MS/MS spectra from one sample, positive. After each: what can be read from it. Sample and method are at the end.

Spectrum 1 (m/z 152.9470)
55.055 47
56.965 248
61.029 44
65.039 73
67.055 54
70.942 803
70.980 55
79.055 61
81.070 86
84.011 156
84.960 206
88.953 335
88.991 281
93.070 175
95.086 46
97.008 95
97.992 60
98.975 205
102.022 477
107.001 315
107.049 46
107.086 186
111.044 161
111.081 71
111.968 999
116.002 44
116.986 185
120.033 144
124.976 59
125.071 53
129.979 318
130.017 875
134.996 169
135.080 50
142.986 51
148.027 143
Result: Not annotated. RT = 65 s

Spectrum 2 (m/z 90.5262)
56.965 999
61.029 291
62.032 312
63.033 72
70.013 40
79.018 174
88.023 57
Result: Unknown. RT = 68 s

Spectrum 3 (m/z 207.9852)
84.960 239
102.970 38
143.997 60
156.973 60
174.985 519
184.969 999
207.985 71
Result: Reads as inorganic or metal-containing ion. RT = 68 s

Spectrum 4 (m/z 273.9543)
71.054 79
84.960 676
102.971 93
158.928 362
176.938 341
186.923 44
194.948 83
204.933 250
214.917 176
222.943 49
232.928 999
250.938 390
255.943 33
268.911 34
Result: Reads as inorganic or metal-containing ion. RT = 69 s

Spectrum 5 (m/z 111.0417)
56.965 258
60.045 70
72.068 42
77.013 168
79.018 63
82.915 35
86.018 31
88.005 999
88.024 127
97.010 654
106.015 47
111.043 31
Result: By mass alone: 60.045 C2H6NO+. RT = 69 s

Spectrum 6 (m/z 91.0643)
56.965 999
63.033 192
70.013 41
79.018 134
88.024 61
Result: Neutral losses: C2H4 to 63.033. RT = 69 s

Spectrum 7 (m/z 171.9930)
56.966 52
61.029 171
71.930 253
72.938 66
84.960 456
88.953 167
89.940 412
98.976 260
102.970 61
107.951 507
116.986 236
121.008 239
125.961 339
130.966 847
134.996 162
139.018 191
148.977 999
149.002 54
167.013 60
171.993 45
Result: Reads as inorganic or metal-containing ion. RT = 70 s

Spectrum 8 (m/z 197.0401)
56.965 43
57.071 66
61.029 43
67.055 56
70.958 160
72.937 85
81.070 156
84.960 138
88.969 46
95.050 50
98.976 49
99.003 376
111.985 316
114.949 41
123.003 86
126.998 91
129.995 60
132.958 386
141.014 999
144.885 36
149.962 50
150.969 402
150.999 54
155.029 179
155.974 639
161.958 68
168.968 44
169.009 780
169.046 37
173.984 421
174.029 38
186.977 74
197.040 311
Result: Neutral losses: C2H4 to 169.009, C2H2O to 155.029. By mass alone: 95.050 C6H7O+, 81.070 C6H9+, 67.055 C5H7+. RT = 70 s

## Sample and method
Mass spectrometer: Q Exactive Plus
Extract: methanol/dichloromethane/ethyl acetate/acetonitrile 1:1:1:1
Setting: city: Binger
Method: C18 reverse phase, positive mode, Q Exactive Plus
Material: backyard soil
State: OK
Dataset: Universtiy of Oklahoma USA soils 2019
Tags: soil, citizen science
